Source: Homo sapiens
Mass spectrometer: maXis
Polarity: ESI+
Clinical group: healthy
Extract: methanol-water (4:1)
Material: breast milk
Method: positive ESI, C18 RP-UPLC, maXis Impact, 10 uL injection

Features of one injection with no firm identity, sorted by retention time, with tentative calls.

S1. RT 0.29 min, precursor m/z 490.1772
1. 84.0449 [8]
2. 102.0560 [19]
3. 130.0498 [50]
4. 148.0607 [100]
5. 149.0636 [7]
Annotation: Probably not a sample metabolite as such: magnesium adduct ion, MgC17H30N4O11+.

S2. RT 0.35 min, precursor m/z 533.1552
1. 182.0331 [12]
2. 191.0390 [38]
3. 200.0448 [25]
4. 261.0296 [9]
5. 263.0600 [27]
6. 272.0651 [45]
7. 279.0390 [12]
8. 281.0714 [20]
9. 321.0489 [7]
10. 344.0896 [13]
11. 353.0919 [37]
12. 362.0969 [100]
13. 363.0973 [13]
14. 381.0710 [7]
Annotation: Mass differences fit C6H12O6 to 353.0919. Ranked ion formulas (unconfirmed): C20H29N4O11S+ (100% of fragment height). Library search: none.

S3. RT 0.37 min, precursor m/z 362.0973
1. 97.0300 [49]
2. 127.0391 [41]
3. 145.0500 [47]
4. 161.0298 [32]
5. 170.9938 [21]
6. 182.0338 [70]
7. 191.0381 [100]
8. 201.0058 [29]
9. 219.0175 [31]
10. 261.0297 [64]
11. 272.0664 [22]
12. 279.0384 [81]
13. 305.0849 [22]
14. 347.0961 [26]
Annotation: Mass differences fit C6H12O6 to 182.0338. Low-mass fragments fit 127.0391 C6H7O3+. No confident formula. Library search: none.

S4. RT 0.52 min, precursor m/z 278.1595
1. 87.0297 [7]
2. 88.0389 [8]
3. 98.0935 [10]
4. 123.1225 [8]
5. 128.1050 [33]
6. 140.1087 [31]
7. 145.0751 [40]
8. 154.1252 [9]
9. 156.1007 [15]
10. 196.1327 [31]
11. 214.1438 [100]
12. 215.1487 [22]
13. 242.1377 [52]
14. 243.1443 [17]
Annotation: Composition C12H24NO6+; not identified further. A better scan would help confirm this.
Assigned peaks: 88.0389 = C3H6NO2+ | 196.1327 = C11H18NO2+ loss of CH6O4 | 214.1438 = C11H20NO3+ loss of CH2O2 + H2O | 242.1377 = C12H20NO4+ loss of 2 H2O
Possible structures for C12H23NO6 [M+H]+ (probability): beta-anthropyranose, COC1C(O)OC(C)C(NC(=O)CC(C)(C)O)C1O, p=8% | O=C(O)CCCCCN1CC(O)C(O)C(O)C1CO, p=4% | none of these, p=88%

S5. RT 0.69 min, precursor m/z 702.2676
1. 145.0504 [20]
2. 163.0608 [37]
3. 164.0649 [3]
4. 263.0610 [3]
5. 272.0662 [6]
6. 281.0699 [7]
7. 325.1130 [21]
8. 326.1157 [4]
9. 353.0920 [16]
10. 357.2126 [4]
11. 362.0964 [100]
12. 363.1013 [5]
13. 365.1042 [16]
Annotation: No confident formula. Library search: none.

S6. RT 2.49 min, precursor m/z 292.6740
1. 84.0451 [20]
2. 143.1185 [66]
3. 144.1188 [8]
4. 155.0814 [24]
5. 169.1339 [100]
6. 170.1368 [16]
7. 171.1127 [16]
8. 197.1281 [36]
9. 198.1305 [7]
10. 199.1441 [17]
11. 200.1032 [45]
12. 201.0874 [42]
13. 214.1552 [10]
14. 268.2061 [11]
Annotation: Low-mass fragments fit 84.0451 C4H6NO+. Commonly read as 84.0451 (glutamate or glutamine fragment), though other structures fit. No confident formula. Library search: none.

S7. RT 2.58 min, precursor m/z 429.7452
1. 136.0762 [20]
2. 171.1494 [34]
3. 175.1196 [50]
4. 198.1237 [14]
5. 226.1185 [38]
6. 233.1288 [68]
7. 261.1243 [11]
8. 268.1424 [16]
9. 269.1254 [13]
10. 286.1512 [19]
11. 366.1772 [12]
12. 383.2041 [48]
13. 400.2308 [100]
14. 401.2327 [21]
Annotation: Low-mass fragments fit 171.1494 C9H19N2O+, 136.0762 C8H10NO+. Commonly read as 136.0762 (tyrosine immonium), though other structures fit. No confident formula. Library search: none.

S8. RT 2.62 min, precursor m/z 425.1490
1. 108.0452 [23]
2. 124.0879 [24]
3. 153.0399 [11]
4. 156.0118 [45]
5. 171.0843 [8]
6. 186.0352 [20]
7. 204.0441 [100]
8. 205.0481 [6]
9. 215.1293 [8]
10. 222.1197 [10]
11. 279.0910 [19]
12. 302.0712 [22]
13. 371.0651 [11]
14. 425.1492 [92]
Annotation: Tentative composition C18H25N4O6S+.
Assigned peaks: 108.0452 = C6H6NO+ | 156.0118 = C6H6NO2S+ | 171.0843 = C9H15OS+ | 186.0352 = C8H10O3S+• | 215.1293 = C12H15N4+ | 279.0910 = C12H15N4O2S+ | 302.0712 = C15H14N2O3S+• | 425.1492 = C18H25N4O6S+ precursor
Possible structures for C18H24N4O6S [M+H]+ (probability): Cc1cc(C)nc(NS(=O)(=O)c2ccc(NC3OC(C)C(O)C(O)C3O)cc2)n1 (in silico), p=15% | none of these, p=85%

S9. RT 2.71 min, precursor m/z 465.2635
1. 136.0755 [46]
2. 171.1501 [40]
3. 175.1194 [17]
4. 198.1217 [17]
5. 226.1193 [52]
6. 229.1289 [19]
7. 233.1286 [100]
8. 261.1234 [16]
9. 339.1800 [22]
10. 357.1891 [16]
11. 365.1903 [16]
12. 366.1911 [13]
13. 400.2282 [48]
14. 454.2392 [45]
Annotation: Low-mass fragments fit 171.1501 C9H19N2O+. No confident formula. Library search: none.

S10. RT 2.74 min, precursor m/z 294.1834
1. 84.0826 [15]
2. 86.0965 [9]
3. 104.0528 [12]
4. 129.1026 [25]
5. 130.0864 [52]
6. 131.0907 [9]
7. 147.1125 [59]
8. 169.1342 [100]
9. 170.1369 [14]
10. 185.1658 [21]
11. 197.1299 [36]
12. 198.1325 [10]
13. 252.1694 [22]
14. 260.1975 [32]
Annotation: Low-mass fragments fit 169.1342 C9H17N2O+, 147.1125 C6H15N2O2+, 130.0864 C6H12NO2+, 129.1026 C6H13N2O+, 86.0965 C5H12N+. No confident formula. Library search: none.

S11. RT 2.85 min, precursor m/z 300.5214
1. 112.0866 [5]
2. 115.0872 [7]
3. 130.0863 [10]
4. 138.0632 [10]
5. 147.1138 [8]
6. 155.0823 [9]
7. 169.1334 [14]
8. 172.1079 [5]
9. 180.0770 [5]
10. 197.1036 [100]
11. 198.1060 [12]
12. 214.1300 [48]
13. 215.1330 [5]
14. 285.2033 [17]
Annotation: No confident formula. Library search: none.

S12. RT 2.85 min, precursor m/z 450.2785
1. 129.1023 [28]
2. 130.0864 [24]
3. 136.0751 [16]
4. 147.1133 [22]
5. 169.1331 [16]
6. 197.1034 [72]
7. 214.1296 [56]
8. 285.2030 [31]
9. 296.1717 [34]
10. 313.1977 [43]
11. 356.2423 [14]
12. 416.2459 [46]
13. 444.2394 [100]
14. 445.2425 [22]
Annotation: Low-mass fragments fit 130.0864 C6H12NO2+, 129.1023 C6H13N2O+. No confident formula. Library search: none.

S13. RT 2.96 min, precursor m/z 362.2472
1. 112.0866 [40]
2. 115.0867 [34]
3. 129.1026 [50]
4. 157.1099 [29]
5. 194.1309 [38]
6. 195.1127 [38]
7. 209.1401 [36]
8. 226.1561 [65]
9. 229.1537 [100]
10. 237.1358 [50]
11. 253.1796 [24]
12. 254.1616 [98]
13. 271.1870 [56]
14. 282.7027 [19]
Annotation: Low-mass fragments fit 129.1026 C6H13N2O+, 115.0867 C5H11N2O+, 112.0866 C5H10N3+. No confident formula. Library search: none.

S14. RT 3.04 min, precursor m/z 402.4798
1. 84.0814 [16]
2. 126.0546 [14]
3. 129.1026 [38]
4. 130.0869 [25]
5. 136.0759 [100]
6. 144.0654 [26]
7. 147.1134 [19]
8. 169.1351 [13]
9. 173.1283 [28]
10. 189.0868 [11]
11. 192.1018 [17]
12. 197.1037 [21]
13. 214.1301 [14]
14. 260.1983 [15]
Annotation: Low-mass fragments fit 144.0654 C6H10NO3+, 136.0759 C8H10NO+, 130.0869 C6H12NO2+, 129.1026 C6H13N2O+, 84.0814 C5H10N+. Commonly read as 136.0759 (tyrosine immonium), 84.0814 (lysine or pipecolate immonium), though other structures fit. No confident formula. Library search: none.

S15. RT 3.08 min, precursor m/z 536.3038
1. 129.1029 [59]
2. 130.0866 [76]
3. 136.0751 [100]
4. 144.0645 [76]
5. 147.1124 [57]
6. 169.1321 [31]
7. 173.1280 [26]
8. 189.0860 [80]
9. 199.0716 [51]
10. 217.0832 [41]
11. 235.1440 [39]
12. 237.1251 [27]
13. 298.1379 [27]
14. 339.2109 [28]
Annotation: Low-mass fragments fit 147.1124 C6H15N2O2+, 130.0866 C6H12NO2+, 129.1029 C6H13N2O+. No confident formula. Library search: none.

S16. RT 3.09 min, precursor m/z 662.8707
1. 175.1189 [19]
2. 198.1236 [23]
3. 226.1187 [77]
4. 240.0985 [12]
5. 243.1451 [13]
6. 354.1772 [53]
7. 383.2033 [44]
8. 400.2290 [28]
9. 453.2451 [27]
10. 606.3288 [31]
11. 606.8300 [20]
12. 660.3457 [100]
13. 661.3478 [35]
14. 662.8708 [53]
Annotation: No confident formula. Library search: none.

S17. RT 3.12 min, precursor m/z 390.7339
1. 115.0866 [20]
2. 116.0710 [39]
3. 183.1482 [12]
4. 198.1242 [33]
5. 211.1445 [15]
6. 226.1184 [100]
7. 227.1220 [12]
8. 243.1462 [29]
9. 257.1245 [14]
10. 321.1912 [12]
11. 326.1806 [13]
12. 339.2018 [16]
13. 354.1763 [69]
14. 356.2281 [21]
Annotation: Low-mass fragments fit 116.0710 C5H10NO2+, 115.0866 C5H11N2O+. No confident formula. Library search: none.

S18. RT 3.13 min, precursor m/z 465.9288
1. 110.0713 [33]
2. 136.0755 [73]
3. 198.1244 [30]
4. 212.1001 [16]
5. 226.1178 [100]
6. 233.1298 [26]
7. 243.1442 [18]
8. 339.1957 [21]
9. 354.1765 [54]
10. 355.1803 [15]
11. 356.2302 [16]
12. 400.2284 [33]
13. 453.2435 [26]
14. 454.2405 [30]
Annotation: No confident formula. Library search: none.

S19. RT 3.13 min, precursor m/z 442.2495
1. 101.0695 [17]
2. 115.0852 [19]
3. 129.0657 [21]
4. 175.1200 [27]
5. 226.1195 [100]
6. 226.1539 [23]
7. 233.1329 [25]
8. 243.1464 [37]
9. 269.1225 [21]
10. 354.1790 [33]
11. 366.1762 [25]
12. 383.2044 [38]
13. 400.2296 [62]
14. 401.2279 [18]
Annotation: Low-mass fragments fit 129.0657 C5H9N2O2+. No confident formula. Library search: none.

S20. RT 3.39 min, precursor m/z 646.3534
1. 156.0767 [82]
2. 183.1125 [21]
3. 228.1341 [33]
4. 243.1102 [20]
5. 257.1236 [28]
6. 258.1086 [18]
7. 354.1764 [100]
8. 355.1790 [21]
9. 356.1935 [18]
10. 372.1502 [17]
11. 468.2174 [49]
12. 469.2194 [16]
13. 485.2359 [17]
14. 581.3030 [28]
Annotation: Low-mass fragments fit 156.0767 C6H10N3O2+. No confident formula. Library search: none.

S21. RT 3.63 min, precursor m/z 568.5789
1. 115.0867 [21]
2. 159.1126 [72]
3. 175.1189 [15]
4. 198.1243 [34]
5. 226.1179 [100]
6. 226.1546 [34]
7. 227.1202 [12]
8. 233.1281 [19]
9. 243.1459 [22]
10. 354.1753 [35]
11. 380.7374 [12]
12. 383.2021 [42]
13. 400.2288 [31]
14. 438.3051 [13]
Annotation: Low-mass fragments fit 115.0867 C5H11N2O+. No confident formula. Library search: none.

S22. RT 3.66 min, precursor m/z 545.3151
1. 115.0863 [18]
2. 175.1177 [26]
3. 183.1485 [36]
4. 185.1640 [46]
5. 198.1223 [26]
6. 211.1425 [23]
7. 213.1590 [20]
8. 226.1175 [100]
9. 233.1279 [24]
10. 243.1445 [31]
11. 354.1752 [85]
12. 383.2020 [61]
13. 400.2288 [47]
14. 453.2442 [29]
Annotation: Low-mass fragments fit 115.0863 C5H11N2O+. No confident formula. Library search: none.

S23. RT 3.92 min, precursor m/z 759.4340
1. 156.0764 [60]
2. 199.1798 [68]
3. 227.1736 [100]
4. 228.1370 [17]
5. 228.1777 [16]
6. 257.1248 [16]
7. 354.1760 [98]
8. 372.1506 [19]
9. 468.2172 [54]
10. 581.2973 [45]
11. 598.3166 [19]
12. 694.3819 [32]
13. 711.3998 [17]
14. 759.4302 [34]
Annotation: Low-mass fragments fit 156.0764 C6H10N3O2+. No confident formula. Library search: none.

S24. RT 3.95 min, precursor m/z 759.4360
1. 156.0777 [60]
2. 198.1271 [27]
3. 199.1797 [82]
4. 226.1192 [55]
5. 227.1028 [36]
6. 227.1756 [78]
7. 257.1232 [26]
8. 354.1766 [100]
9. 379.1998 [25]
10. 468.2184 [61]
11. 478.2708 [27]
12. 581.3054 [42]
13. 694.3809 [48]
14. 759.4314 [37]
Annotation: No confident formula. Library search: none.

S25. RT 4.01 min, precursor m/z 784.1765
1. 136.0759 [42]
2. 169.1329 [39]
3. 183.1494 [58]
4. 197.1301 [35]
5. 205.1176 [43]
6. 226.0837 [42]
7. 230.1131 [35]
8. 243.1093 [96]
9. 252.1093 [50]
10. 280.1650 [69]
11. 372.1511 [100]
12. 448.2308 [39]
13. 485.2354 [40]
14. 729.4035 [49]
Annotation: Low-mass fragments fit 136.0759 C8H10NO+. Commonly read as 136.0759 (tyrosine immonium), though other structures fit. No confident formula. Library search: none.

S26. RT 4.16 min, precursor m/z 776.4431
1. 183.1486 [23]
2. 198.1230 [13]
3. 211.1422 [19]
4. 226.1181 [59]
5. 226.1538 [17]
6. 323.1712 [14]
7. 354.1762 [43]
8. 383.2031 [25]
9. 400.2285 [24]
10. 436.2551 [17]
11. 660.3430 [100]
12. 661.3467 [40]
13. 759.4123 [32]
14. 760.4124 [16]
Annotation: No confident formula. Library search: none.

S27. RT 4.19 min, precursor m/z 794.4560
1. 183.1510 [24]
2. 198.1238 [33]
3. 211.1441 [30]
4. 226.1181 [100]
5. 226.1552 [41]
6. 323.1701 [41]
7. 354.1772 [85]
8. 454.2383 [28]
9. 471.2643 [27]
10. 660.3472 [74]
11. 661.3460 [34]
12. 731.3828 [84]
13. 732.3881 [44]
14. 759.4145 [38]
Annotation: No confident formula. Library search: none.

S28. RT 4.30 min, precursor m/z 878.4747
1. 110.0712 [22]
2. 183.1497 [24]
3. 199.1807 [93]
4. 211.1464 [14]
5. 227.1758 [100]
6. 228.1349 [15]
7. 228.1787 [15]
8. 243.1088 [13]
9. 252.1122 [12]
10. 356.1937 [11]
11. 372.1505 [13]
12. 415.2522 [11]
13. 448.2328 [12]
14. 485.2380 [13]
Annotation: Low-mass fragments fit 110.0712 C5H8N3+. Commonly read as 110.0712 (histidine immonium), though other structures fit. No confident formula. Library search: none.

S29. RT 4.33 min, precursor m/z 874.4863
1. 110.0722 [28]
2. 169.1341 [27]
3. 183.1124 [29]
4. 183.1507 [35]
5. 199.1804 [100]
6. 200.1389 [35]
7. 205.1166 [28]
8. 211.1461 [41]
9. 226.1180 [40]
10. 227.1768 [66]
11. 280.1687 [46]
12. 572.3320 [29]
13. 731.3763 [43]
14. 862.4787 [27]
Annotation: Low-mass fragments fit 169.1341 C9H17N2O+. No confident formula. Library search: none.
